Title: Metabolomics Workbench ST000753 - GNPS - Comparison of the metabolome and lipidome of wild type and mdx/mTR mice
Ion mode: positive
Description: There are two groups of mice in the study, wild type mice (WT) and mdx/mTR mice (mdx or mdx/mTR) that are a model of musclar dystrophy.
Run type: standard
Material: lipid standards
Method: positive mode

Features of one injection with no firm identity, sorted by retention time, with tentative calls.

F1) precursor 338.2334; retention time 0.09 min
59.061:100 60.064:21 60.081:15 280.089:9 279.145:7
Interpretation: Small ions: 60.081 C3H10N+, 59.061 C2H7N2+. Candidate ion formulas, none certain: C20H28N5+, score 0.16.

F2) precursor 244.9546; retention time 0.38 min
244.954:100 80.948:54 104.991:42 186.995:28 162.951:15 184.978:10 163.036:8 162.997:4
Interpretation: Likely salt cluster ion: C4H6O4ClNa4+.

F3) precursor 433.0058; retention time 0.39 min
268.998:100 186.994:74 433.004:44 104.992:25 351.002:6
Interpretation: Likely salt cluster ion: C10H15O10Na6+.

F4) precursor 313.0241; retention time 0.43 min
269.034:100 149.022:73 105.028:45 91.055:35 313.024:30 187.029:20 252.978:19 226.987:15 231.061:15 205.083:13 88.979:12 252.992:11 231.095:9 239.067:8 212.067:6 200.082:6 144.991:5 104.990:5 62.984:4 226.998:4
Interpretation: Mass differences fit CO2 to 269.034. Small ions: 91.055 C7H7+.

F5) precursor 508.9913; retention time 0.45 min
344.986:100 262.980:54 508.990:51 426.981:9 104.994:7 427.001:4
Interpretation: Likely inorganic or metal-containing ion.

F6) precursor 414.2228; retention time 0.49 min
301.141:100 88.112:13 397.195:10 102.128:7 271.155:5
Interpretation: Candidate ion formulas, none certain: C19H32N3O7+, score 0.69. Assuming C19H32N3O7+: assigned ions: 397.195 C19H29N2O7+, 271.155 C14H23O5+, 102.128 C6H16N+, 88.112 C5H14N+.

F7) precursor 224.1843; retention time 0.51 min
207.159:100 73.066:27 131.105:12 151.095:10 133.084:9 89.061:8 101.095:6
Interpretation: [M+NH4]+ of C10H22O4, probably Triethylene glycol monobutyl ether, CCCCOCCOCCOCCO. Class: Organooxygen compounds.
Structure candidates for C10H22O4 [M+NH4]+, most likely first: Triethylene glycol monobutyl ether, CCCCOCCOCCOCCO: 88%; other: 12%
Peak formulas, by exact mass: 73.066 = C4H9O+ (piece *OCCCC); 89.061 = C4H9O2+ (piece *CCOCCO); 101.095 = C6H13O+ (piece *CCOCCCC); 131.105 = C7H15O2+ (piece *COCCOCCCC); 151.095 = C6H15O4+ (piece *OCCOCCOCCO); 207.159 = C10H23O4+

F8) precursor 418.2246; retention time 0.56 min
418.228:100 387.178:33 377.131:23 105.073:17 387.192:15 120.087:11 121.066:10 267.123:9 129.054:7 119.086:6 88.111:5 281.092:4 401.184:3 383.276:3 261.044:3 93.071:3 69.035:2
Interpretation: Small ions: 119.086 C9H11+, 93.071 C7H9+, 88.111 C5H14N+.

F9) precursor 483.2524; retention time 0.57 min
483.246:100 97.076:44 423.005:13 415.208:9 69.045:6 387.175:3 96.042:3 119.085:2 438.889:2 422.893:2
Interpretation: Small ions: 97.076 C5H9N2+, 69.045 C3H5N2+.

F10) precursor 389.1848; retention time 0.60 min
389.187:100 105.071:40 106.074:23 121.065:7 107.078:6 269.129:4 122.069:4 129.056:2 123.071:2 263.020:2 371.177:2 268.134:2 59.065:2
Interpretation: Candidate ion formulas, none certain: C24H25N2O3+, score 0.69; C16H29N4O5S+, score 0.13. The first would be C24H24N2O3 as [M+H]+. Assuming C24H25N2O3+: assigned ions: 371.177 C24H23N2O2+, 269.129 C16H17N2O2+, 268.134 C17H18NO2+, 129.056 C6H9O3+, 121.065 C8H9O+, 105.071 C8H9+.

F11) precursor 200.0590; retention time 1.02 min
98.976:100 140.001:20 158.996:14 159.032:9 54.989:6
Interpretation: Likely calcium adduct ion: CaC7H14NO3+.

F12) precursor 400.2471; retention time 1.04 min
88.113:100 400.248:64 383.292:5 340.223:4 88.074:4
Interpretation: Tentative composition C22H35NNaO4+. Another ion of the same compound would help confirm this.
Peak formulas, by exact mass: 88.074 = C4H10NO+; 88.113 = C5H14N+; 340.223 = C20H31NNaO2+; 400.248 = C22H35NNaO4+ precursor

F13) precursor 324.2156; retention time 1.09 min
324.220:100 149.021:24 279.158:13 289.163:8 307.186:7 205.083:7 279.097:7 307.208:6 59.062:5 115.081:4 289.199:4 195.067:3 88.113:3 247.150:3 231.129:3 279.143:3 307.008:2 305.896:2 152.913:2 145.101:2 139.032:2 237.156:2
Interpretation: Mass differences fit C2H7N to 279.158. Small ions: 145.101 C11H13+.

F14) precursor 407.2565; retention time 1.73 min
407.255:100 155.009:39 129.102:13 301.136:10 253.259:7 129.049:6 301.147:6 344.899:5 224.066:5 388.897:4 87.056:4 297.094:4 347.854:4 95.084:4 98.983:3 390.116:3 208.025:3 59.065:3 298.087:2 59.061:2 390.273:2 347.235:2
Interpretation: Small ions: 87.056 C3H7N2O+, 59.061 C2H7N2+.

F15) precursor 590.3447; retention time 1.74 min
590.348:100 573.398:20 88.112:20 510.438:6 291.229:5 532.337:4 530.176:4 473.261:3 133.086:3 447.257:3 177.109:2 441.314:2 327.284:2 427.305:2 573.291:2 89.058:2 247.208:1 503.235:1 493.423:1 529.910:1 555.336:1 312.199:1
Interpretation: Small ions: 89.058 C4H9O2+, 88.112 C5H14N+.

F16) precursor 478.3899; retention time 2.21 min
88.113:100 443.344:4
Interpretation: Small ions: 88.113 C5H14N+. Candidate ion formulas, none certain: C29H52NO4+, score 0.58. The first would be C29H51NO4 as [M+H]+.

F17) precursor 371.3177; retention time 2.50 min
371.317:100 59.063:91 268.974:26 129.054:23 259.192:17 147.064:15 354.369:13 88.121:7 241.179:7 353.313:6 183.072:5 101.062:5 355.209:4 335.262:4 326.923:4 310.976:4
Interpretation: Tentative composition C22H43O4+. A better scan would help confirm this.

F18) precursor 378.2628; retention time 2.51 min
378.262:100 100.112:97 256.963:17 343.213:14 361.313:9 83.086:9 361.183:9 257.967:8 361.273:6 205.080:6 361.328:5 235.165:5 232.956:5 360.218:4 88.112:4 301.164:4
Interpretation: Likely formula C22H35NO4 ([M+H]+, ion C22H36NO4+).
Structure candidates for C22H35NO4 [M+H]+, most likely first: CCCCCCCCOC(=O)c1ccccc1C(=O)OCCN(CC)CC: 16%; other: 84%
Peak formulas, by exact mass: 83.086 = C6H11+; 88.112 = C5H14N+; 100.112 = C6H14N+; 378.262 = C22H36NO4+ precursor

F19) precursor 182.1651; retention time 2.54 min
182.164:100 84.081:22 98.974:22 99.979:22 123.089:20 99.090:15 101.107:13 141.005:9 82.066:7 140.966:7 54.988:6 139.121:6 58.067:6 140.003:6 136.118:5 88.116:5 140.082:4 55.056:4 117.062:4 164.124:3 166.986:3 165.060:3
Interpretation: Tentative composition C10H20N3+. This spectrum alone may not be enough to confirm it.

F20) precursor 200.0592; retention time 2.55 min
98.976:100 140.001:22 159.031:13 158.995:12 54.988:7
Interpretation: Likely calcium adduct ion: CaC7H14NO3+.

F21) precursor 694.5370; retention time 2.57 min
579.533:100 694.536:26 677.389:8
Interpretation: Candidate ion formulas, none certain: C44H72NO5+, score 0.12.

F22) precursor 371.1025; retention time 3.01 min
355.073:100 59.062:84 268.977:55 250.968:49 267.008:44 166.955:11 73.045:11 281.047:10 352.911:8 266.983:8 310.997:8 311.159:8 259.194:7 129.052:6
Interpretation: Likely siloxane background ion.
